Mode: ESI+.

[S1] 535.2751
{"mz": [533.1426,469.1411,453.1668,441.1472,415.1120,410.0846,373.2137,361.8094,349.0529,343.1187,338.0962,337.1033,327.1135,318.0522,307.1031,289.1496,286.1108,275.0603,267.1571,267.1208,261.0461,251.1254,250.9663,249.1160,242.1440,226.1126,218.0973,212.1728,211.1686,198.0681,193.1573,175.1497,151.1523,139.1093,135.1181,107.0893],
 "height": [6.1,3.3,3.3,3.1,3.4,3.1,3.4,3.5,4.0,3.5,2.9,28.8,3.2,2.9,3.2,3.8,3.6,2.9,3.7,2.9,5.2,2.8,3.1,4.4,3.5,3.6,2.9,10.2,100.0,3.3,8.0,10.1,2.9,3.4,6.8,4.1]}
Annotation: C25H43O12+; most likely C25H42O12 as [M+H]+. No structure assigned. tR 165 s.
Annotated peaks: m/z 211.1686 C13H23O2+ | m/z 261.0461 C6H13O11+

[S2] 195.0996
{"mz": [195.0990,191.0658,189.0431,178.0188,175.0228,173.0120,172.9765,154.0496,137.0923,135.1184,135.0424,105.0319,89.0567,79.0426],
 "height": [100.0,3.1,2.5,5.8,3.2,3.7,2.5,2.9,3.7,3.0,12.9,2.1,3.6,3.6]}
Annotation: Best ion formula, uncertain: C9H16NaO3+. A better scan would help confirm this. tR 216 s.

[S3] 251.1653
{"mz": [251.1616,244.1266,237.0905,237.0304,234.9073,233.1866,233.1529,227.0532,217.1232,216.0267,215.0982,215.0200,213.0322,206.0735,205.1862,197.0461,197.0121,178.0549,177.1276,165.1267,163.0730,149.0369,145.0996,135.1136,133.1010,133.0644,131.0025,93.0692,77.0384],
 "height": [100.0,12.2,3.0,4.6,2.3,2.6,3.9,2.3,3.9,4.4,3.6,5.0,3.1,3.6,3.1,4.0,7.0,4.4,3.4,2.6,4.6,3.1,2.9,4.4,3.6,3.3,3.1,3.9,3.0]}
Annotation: Low-mass fragments fit 133.1010 C10H13+, 93.0692 C7H9+, 77.0384 C6H5+. No formula scored well. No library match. tR 228 s.

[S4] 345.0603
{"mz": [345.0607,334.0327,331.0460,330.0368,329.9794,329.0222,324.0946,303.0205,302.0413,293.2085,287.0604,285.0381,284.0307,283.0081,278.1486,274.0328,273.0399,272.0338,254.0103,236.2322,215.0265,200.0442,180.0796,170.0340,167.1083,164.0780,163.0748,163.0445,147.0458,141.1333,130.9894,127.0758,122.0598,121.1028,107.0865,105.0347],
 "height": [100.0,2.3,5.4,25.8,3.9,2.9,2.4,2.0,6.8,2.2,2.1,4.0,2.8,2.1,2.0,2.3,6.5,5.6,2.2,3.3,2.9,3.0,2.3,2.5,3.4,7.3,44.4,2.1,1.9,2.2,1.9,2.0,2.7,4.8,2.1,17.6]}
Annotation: Best ion formula, uncertain: C17H13O8+. tR 246 s.

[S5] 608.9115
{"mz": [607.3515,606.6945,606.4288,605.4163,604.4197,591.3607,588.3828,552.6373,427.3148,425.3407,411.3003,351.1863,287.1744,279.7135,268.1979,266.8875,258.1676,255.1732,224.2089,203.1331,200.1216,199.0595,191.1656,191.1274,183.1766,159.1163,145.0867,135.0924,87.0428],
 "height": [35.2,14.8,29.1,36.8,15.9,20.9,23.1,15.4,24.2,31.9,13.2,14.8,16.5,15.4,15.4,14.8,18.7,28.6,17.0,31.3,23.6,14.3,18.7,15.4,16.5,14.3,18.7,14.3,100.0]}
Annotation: Low-mass fragments fit 159.1163 C12H15+, 145.0867 C7H13O3+. No formula scored well. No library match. tR 478 s.

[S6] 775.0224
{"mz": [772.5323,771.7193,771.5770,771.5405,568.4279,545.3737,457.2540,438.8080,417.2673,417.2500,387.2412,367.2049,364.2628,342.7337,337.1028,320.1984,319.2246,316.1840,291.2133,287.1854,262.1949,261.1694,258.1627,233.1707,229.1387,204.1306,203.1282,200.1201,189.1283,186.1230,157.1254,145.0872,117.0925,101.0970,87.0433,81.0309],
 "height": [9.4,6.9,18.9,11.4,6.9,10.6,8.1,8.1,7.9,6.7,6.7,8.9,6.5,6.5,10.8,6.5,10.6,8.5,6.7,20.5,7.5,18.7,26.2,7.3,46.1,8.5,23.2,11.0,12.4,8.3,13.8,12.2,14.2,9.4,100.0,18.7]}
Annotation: Low-mass fragments fit 101.0970 C6H13O+, 87.0433 C4H7O2+. No formula scored well. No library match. tR 534 s.

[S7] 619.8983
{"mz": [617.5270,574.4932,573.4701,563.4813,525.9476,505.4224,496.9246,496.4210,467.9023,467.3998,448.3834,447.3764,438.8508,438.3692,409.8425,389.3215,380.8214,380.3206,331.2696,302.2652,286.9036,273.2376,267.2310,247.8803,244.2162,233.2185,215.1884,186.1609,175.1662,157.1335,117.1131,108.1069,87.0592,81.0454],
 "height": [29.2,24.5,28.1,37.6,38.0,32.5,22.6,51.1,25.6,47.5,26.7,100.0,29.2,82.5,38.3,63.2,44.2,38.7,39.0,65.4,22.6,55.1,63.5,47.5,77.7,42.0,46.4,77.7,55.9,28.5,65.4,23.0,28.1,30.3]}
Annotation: Low-mass fragments fit 117.1131 C4H13N4+, 81.0454 C4H5N2+. No formula scored well. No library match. tR 574 s.

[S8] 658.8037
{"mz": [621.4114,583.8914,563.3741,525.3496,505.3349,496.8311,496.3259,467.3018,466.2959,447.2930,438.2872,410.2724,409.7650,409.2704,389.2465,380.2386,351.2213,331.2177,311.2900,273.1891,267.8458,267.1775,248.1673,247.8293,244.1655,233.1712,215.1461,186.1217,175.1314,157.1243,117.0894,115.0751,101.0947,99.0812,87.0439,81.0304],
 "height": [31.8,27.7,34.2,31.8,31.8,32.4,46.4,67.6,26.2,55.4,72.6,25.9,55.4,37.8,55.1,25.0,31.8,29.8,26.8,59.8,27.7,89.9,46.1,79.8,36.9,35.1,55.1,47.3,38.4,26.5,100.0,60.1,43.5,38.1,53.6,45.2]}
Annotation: Low-mass fragments fit 99.0812 C6H11O+, 87.0439 C4H7O2+. No formula scored well. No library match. tR 603 s.

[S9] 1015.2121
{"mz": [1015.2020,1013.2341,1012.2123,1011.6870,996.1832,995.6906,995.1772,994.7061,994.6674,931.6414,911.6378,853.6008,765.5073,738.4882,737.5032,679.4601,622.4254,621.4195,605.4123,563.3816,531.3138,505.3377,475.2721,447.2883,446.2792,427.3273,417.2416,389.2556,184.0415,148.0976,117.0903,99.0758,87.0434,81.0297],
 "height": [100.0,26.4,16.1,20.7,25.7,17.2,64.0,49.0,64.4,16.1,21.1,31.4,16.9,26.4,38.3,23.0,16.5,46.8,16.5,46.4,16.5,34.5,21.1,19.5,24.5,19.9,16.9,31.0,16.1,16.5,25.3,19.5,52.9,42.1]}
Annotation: Low-mass fragments fit 148.0976 C6H14NO3+, 87.0434 C4H7O2+. No formula scored well. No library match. tR 612 s.

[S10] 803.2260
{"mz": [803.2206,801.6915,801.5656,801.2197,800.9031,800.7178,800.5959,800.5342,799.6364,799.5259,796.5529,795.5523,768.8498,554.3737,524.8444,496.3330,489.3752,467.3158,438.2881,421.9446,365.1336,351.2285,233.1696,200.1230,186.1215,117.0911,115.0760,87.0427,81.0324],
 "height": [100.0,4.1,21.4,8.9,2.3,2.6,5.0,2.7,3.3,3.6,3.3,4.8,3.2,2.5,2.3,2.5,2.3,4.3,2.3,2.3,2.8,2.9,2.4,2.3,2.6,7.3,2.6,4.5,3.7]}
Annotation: Best ion formula, uncertain: C34H43O22+. This ion alone may not settle the call. tR 633 s.

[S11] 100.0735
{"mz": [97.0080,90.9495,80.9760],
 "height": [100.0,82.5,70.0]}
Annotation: Best ion formula, uncertain: C5H10NO+. tR 690 s.

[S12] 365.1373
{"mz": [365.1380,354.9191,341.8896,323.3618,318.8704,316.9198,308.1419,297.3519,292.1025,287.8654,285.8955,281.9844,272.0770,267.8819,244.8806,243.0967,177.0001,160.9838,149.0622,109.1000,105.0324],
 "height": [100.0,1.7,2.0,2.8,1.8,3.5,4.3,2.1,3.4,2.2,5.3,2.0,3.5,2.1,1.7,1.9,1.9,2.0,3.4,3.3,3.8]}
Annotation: Best ion formula, uncertain: C20H22NaO5+. This ion alone may not settle the call. tR 723 s.

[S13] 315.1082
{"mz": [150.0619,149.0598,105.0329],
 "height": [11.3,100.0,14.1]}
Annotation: Ranked ion formulas (unconfirmed): C14H19O8+ (75% of fragment height). If right, neutral C14H18O8, [M+H]+. If C14H19O8+: main product ions: 149.0598 C9H9O2+, 105.0329 C7H5O+. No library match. tR 774 s.

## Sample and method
Species: Homo sapiens
Instrument: maXis
Study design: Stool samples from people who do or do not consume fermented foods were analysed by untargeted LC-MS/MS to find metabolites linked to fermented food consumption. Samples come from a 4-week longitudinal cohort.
Material: feces
Data set: Danone fermentation study
